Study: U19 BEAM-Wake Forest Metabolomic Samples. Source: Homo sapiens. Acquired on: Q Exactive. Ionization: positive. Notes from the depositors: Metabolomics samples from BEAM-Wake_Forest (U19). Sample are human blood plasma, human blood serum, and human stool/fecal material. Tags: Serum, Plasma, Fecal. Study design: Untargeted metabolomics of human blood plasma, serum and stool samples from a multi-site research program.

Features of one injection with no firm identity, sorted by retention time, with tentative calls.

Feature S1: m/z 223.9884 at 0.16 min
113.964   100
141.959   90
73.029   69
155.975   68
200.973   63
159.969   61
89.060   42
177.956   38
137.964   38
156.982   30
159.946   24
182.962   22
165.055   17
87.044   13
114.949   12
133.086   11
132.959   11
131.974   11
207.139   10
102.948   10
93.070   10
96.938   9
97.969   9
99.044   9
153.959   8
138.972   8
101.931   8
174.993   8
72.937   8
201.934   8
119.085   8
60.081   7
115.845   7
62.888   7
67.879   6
Reads as inorganic or metal-containing ion. Estimated probability 0.80.

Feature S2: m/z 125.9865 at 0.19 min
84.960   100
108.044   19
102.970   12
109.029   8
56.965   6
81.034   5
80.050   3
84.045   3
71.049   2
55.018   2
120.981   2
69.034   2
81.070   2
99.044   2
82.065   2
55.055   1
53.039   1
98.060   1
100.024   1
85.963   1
Reads as calcium adduct ion (CaC3H4NO2+). Estimated probability 0.65.

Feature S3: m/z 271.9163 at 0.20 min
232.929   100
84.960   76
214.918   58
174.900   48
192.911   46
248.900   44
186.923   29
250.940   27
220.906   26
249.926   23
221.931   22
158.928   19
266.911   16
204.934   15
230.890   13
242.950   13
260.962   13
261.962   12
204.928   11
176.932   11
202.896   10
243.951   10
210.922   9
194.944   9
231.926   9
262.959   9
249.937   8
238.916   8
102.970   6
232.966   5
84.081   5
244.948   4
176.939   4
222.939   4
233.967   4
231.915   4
Reads as inorganic or metal-containing ion. Estimated probability 0.80.

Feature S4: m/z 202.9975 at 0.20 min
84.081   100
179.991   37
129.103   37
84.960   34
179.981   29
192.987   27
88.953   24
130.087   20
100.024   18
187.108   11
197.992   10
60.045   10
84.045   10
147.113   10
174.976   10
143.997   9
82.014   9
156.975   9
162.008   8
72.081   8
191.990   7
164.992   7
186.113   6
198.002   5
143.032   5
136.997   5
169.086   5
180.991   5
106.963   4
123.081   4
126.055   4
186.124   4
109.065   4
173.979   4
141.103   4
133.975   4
No annotation.

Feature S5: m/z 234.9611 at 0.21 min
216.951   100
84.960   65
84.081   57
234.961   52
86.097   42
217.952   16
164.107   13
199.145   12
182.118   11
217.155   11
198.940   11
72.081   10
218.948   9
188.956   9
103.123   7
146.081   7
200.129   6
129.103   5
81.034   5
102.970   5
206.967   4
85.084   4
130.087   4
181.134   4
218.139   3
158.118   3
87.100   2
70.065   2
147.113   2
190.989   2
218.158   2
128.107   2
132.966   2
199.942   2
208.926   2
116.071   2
Mass differences fit H2O to 216.951, 2 H2O to 198.940.

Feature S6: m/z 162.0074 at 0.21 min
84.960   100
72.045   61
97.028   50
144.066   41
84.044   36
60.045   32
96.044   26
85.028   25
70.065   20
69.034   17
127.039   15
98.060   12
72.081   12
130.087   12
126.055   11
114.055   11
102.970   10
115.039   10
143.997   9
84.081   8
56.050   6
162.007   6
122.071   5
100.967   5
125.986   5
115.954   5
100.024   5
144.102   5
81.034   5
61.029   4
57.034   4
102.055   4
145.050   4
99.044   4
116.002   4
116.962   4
Reads as inorganic or metal-containing ion. This scan alone may not settle the call. Estimated probability 0.78.

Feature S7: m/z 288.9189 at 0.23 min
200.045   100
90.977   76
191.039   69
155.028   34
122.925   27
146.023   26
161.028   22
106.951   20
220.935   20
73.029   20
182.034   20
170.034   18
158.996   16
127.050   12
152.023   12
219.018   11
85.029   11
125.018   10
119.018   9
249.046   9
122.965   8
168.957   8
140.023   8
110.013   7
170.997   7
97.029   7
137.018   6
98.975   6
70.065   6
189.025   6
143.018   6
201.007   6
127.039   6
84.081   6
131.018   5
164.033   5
Low-mass fragments fit 85.029 C4H5O2+, 84.081 C5H10N+, 73.029 C3H5O2+, 70.065 C4H8N+.

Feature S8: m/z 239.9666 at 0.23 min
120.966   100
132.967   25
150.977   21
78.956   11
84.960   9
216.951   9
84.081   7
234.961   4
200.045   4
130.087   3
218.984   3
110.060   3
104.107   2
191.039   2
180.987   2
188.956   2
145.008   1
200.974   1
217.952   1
Reads as inorganic or metal-containing ion. This scan alone may not settle the call. Estimated probability 0.78.

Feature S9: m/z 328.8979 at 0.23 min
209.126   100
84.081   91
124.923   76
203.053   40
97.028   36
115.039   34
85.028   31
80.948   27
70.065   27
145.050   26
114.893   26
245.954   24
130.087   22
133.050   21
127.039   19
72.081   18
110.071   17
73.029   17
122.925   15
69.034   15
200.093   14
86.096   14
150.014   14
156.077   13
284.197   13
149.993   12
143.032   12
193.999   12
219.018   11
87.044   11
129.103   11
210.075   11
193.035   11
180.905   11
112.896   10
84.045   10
Low-mass fragments fit 127.039 C6H7O3+, 115.039 C5H7O3+, 110.071 C5H8N3+, 97.028 C5H5O2+, 87.044 C4H7O2+, 86.096 C5H12N+, 85.028 C4H5O2+, 84.081 C5H10N+, 84.045 C4H6NO+, 73.029 C3H5O2+, 72.081 C4H10N+, 70.065 C4H8N+, 69.034 C4H5O+. Commonly read as 110.071 (histidine immonium), 84.081 (lysine or pipecolate immonium), 70.065 (proline immonium), though other structures fit.

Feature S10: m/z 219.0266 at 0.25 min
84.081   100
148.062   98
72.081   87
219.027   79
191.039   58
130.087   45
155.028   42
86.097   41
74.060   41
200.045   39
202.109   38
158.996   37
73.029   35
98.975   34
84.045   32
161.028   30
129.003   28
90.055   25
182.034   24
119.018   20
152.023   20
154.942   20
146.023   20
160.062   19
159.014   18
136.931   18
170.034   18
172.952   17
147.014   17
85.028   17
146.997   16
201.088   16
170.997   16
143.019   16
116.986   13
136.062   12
Low-mass fragments fit 90.055 C3H8NO2+, 85.028 C4H5O2+, 84.045 C4H6NO+, 74.060 C3H8NO+, 73.029 C3H5O2+. Commonly read as 84.045 (glutamate or glutamine fragment), though other structures fit.

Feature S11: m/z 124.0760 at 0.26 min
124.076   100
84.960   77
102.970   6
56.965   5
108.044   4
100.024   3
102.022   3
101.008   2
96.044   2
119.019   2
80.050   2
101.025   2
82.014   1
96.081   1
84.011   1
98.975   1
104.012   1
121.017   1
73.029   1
Ion formula C7H10NO+; adduct and structure open. This scan alone may not settle the call.

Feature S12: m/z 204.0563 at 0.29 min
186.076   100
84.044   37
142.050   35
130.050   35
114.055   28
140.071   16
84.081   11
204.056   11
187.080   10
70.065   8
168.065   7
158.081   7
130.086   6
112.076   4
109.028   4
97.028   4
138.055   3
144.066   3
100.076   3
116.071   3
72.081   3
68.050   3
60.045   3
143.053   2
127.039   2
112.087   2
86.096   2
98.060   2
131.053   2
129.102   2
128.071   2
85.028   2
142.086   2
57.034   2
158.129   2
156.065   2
Low-mass fragments fit 158.081 C7H12NO3+, 142.050 C6H8NO3+, 140.071 C7H10NO2+, 130.086 C6H12NO2+, 130.050 C5H8NO3+.

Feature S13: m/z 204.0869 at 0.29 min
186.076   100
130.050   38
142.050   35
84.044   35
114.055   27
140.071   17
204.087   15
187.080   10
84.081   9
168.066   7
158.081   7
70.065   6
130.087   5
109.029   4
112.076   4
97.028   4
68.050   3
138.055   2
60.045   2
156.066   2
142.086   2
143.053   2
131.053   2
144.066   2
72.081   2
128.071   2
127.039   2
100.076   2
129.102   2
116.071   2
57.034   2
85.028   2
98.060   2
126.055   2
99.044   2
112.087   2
Likely formula C8H13NO5 ([M+H]+, ion C8H14NO5+). Class: Carboxylic acids and derivatives. Estimated probability 0.85.
Peaks:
70.065 C4H8N+
84.044 C4H6NO+
84.081 C5H10N+
109.029 C6H5O2+ (C2H9NO3 lost)
114.055 C5H8NO2+ (C3H6O3 lost)
130.050 C5H8NO3+ (C3H6O2 lost)
130.087 C6H12NO2+ (C2H2O3 lost)
140.071 C7H10NO2+ (CH2O2 + H2O lost)
142.050 C6H8NO3+ (C2H6O2 lost)
158.081 C7H12NO3+ (CH2O2 lost)
168.066 C8H10NO3+ (2 H2O lost)
186.076 C8H12NO4+ (H2O lost)
204.087 C8H14NO5+ precursor

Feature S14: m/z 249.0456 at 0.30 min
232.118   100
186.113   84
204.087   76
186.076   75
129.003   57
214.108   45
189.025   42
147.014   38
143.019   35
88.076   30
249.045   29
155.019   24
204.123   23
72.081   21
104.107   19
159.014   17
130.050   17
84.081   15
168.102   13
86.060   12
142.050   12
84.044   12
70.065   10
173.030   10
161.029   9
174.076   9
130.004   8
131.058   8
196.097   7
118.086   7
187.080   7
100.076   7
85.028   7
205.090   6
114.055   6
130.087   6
Mass differences fit C2H4O2 to 189.025.

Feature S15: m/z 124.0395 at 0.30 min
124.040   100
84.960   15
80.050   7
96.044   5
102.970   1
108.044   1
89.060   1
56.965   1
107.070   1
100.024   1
[M+H]+ of C6H5NO2, probably nicotinic acid, O=C(O)c1cccnc1.

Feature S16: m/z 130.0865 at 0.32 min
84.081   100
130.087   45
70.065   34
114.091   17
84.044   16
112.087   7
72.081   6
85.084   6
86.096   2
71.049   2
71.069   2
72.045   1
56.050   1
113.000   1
[M+H]+ of C6H11NO2; best candidate, uncertain: Pipecolic acid, O=C(O)C1CCCCN1. Estimated probability 0.59.
Peaks:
70.065 C4H8N+ (C2H4O2 lost)
72.081 C4H10N+ (C2H2O2 lost)
84.044 C4H6NO+ (C2H6O lost)
84.081 C5H10N+ (CH2O2 lost)
130.087 C6H12NO2+ precursor
Chance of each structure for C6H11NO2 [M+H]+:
Pipecolic acid, O=C(O)C1CCCCN1 (0.59)
none of these (0.41)
